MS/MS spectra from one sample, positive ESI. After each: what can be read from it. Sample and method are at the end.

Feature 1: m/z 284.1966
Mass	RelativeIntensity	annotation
60.0560	74.6
96.0808	18.5	C6H10N+
99.0441	17.7	C5H7O2+
100.0866	23.6	C4H10N3+
107.0853	9.3	C8H11+
109.0649	9.3	C7H9O+
110.0712	21.0	C5H8N3+
121.1010	14.3	C9H13+
131.0858	9.0	C10H11+
138.1026	14.7	C7H12N3+
167.1066	17.0	C10H15O2+
189.1263	8.3	C11H15N3+•
206.1528	7.8	C13H20NO+ loss of CH6N2O2
248.1369	9.6
248.1760	12.9	C14H22N3O+ loss of 2 H2O
266.1441	62.7
266.1855	54.4	C14H24N3O2+ loss of H2O
284.1959	100.0	C14H26N3O3+ (precursor)
Tentative composition C14H26N3O3+. This ion alone may not settle the call. RT 153 s.

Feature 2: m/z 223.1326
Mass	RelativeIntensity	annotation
95.0489	15.4	C6H7O+
97.0648	17.9	C6H9O+
98.0600	17.5
99.0441	27.8	C5H7O2+
107.0856	15.3	C8H11+
111.0802	42.5	C7H11O+
121.0647	18.6	C8H9O+
123.0805	20.0	C8H11O+
135.0800	23.1	C9H11O+ loss of C4H8O2
138.0911	56.6
139.0751	21.4	C8H11O2+ loss of C5H8O
145.1010	15.1	C11H13+ loss of C2H6O3
159.1167	16.6	C12H15+ loss of CH2O2 + H2O
163.1116	44.6	C11H15O+ loss of C2H4O2
177.1266	26.1	C12H17O+ loss of CH2O2
205.0841	17.0
205.1223	37.3	C13H17O2+ loss of H2O
223.1318	100.0	C13H19O3+ (precursor)
Ion formula C13H19O3+; adduct and structure open. RT 154 s.
Possible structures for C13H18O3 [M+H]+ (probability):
CC(=O)C=CC12OC1(C)C(=O)CCC2(C)C, p=14%
not listed, p=86%

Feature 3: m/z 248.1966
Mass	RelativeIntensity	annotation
60.0560	100.0
69.0701	2.5
85.1011	2.8
93.0699	3.7
95.0854	13.3	C7H11+
113.0961	7.6	C7H13O+
118.0861	16.8	C5H12NO2+
121.1011	6.1	C9H13+
136.0616	3.1
157.1223	4.4	C9H17O2+ loss of C2H9N3O
216.1697	6.2	C10H22N3O2+ loss of CH4O
Tentative composition C11H26N3O3+. This ion alone may not settle the call. RT 155 s.

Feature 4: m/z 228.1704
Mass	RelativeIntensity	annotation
60.0560	35.7
67.0543	4.5	C5H7+
71.0491	4.4	C4H7O+
83.0852	4.0	C6H11+
85.0508	8.8
86.0709	4.8	C3H8N3+
109.1012	6.5	C8H13+
111.0803	10.2	C7H11O+
128.0927	8.6
128.1067	17.9	C7H14NO+
154.1224	8.1	C9H16NO+ loss of C2H6N2O
168.1367	4.0
178.1336	7.0	C10H16N3+ loss of CH6O2
186.1491	12.5	C10H20NO2+ loss of CH2N2
196.1441	57.4	C10H18N3O+ loss of CH4O
210.1170	4.3
210.1595	7.2	C11H20N3O+ loss of H2O
228.1693	100.0	C11H22N3O2+ (precursor)
C11H22N3O2+; most likely C11H21N3O2 as [M+H]+. No structure assigned. RT 156 s.

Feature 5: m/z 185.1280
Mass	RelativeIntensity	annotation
71.0856	6.3	C5H11+
72.0446	8.9	C3H6NO+
79.0544	6.6	C6H7+
81.0701	9.0	C6H9+
82.0653	7.7	C5H8N+
107.0856	6.8	C8H11+ loss of CH6N2O2
124.1120	5.4	C8H14N+ loss of CH3NO2
125.0598	6.4	C7H9O2+ loss of C2H8N2
125.0961	5.2	C8H13O+ loss of CH4N2O
129.0699	7.8
142.0773	7.6
142.1226	33.6	C8H16NO+ loss of HNCO
144.0567	5.6
153.0543	11.5
157.0647	7.4
157.1012	16.8
170.0722	19.1
185.1283	100.0	C9H17N2O2+ (precursor)
C9H17N2O2+; most likely C9H16N2O2 as [M+H]+. No structure assigned. RT 157 s.

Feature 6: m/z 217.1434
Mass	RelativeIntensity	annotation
55.0547	27.0	C4H7+
57.0339	11.6	C3H5O+
60.0560	100.0
61.0531	9.2
61.0594	11.8
79.0544	14.5	C6H7+
81.0699	7.5	C6H9+
83.0856	17.0	C6H11+
95.0856	8.0	C7H11+
96.0888	6.7
97.1012	38.2	C7H13+
107.0856	15.2	C8H11+
125.0961	22.5	C8H13O+ loss of C3H8O3
157.0647	86.9
181.1524	7.9
185.1480	15.0
199.1634	27.5
217.1435	26.0	C11H21O4+ (precursor)
A weak lead: MG 8:0;O, C11H22O5, [M+H-H2O]+. RT 158 s.

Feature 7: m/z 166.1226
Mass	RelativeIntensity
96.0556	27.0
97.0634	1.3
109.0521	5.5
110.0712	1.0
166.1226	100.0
Ion formula C10H16NO+; adduct and structure open. RT 158 s.

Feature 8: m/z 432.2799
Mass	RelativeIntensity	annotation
87.0440	4.2	C4H7O2+
89.0597	100.0	C4H9O2+ (piece *CCOCCO)
107.0703	2.6
131.0700	2.1
133.0858	64.2	C6H13O3+ (piece *CCOCCOCCO)
177.1120	16.2	C8H17O4+ (piece *CCOCCOCCOCCO)
415.2535	10.9	C18H39O10+ loss of NH3
Likely Nonaethylene glycol, OCCOCCOCCOCCOCCOCCOCCOCCOCCO (C18H38O10, [M+NH4]+). RT 159 s.
Possible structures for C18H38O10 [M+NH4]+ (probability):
Nonaethylene glycol, OCCOCCOCCOCCOCCOCCOCCOCCOCCO, p=88%
not listed, p=12%

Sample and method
Source given for the study: environmental samples
Mass spectrometer: Q Exactive
Study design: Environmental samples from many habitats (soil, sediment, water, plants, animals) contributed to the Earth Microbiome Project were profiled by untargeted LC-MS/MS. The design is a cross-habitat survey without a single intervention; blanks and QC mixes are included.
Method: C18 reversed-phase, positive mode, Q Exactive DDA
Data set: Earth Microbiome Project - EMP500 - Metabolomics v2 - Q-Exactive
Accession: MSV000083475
